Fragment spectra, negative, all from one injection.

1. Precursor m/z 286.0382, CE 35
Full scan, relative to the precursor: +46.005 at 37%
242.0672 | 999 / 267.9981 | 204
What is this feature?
Candidate ion formulas, none certain: C11H12NO6S-, score 0.51. The first would be C11H13NO6S as [M-H]-. Elutes at 2596 s.

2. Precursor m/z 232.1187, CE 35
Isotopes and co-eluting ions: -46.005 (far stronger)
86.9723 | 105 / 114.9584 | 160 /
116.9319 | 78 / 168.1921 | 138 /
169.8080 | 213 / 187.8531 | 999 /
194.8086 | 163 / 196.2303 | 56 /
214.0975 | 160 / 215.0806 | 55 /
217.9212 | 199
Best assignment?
Tentative composition C10H18NO5-. Some main peaks are unassigned, so the spectrum may be mixed. Elutes at 2600 s.

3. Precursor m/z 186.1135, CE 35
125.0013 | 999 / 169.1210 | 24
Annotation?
Tentative composition C9H16NO3-. Some main peaks are unassigned, so the spectrum may be mixed. The spectrum may be mixed. Elutes at 2607 s.

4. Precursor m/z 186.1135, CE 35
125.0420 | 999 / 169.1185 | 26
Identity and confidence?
Tentative composition C9H16NO3-. Some main peaks are unassigned, so the spectrum may be mixed. The spectrum may be mixed. Elutes at 2610 s.

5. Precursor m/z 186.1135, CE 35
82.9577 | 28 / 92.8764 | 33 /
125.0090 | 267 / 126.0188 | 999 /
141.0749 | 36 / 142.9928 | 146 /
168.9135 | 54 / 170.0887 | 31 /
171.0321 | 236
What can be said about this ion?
Tentative composition C9H16NO3-. Some main peaks are unassigned, so the spectrum may be mixed. The spectrum may be mixed. Elutes at 2611 s.

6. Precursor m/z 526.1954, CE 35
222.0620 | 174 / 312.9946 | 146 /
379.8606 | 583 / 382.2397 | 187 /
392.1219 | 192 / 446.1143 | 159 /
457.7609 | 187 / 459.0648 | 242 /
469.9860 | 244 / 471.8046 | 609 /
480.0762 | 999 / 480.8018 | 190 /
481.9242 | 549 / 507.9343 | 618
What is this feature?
Tentative composition C28H27F3N3O4-. Some main peaks are unassigned, so the spectrum may be mixed. The spectrum may be mixed. Elutes at 2654 s.

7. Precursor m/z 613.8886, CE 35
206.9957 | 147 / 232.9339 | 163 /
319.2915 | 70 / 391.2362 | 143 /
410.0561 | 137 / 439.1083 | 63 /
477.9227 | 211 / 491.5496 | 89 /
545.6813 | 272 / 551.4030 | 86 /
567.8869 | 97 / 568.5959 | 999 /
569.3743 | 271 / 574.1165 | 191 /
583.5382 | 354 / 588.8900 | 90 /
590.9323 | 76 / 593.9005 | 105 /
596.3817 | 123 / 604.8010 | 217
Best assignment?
Likely inorganic or metal-containing ion. Confidence 0.65. Elutes at 2743 s.

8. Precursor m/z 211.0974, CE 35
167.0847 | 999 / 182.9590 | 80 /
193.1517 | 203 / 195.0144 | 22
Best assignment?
Tentative composition C11H15O4-. Some main peaks are unassigned, so the spectrum may be mixed. The spectrum may be mixed. Elutes at 2770 s.

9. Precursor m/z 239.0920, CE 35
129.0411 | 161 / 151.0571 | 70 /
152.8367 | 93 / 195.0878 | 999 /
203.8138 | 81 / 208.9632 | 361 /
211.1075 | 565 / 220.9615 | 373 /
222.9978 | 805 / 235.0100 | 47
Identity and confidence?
Tentative composition C12H15O5-. Some main peaks are unassigned, so the spectrum may be mixed. The spectrum may be mixed. Elutes at 2776 s.

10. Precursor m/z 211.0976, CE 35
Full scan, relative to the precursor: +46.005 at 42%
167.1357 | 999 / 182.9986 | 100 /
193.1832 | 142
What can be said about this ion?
Tentative composition C11H15O4-. Some main peaks are unassigned, so the spectrum may be mixed. Elutes at 2801 s.

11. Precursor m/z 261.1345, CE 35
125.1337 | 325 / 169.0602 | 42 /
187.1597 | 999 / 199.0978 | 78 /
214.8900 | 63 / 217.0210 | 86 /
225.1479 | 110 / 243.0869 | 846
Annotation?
Tentative composition C12H21O6-. A better scan would help confirm this. Some main peaks are unassigned, so the spectrum may be mixed. Elutes at 2834 s.

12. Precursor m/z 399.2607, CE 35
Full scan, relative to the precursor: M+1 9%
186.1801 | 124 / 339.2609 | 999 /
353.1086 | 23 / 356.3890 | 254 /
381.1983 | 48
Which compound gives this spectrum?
Candidate ion formulas, none certain: C19H35N4O5-, score 0.22. Elutes at 2837 s.

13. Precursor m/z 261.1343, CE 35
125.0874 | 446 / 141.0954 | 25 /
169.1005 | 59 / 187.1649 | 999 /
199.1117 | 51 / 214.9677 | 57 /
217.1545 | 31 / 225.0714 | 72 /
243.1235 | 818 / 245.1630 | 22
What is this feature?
Tentative composition C12H21O6-. Some main peaks are unassigned, so the spectrum may be mixed. Elutes at 2837 s.

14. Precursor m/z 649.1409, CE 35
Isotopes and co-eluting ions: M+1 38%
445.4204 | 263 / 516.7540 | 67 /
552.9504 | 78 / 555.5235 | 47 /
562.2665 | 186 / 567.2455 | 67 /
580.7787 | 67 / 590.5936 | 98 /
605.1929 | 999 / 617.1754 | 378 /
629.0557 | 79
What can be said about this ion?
Tentative composition C29H29O17-. Another ion of the same compound would help confirm this. Some main peaks are unassigned, so the spectrum may be mixed. Elutes at 2882 s.

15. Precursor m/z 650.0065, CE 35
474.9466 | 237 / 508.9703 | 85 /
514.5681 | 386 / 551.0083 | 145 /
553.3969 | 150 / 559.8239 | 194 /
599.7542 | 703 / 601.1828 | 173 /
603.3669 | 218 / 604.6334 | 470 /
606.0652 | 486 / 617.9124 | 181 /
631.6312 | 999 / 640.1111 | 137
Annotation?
Likely inorganic or metal-containing ion. Confidence 0.65. The spectrum may be mixed. Elutes at 2887 s.

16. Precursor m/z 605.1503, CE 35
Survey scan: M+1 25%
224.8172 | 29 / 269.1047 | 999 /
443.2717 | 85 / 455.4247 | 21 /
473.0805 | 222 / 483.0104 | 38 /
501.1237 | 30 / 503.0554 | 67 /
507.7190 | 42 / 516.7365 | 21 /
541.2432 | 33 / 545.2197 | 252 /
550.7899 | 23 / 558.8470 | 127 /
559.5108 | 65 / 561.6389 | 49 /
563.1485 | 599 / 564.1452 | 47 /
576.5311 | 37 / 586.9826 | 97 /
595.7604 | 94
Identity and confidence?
Tentative composition C28H29O15-. A better scan would help confirm this. Some main peaks are unassigned, so the spectrum may be mixed. Elutes at 2894 s.

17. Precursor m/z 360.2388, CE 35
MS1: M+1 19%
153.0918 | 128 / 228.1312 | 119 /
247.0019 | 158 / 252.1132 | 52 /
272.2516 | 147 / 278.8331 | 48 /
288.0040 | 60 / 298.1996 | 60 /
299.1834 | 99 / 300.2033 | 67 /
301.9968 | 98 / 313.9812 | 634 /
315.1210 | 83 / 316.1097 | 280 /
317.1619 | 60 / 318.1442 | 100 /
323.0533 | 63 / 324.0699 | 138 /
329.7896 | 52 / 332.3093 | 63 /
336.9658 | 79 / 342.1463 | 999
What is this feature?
Tentative composition C18H34NO6-. Some main peaks are unassigned, so the spectrum may be mixed. Elutes at 2916 s.

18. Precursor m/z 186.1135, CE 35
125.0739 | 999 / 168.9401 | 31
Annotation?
Tentative composition C9H16NO3-. Some main peaks are unassigned, so the spectrum may be mixed. The spectrum may be mixed. Elutes at 2971 s.

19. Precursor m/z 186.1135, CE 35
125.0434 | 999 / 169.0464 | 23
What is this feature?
Ion C9H16NO3-, likely [M-H]- of C9H17NO3; structure open. Some main peaks are unassigned, so the spectrum may be mixed. Elutes at 2974 s.

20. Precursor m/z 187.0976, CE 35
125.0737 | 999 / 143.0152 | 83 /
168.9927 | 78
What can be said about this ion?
Ion formula C9H15O4-; adduct and structure open. Some main peaks are unassigned, so the spectrum may be mixed. Elutes at 3051 s.

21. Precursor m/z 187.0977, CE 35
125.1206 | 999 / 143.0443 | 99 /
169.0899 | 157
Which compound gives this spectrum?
Tentative composition C9H15O4-. Some main peaks are unassigned, so the spectrum may be mixed. Elutes at 3084 s.

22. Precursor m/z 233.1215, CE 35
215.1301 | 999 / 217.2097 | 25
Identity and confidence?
Ion formula C11H21O3S-; adduct and structure open. A better scan would help confirm this. Some main peaks are unassigned, so the spectrum may be mixed. The spectrum may be mixed. Elutes at 3102 s.

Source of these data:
Mass spectrometer: LTQ-FT (Thermo Fisher Scientific)
This injection: blank injection
Study: LC-MS analysis of parsley
Accession: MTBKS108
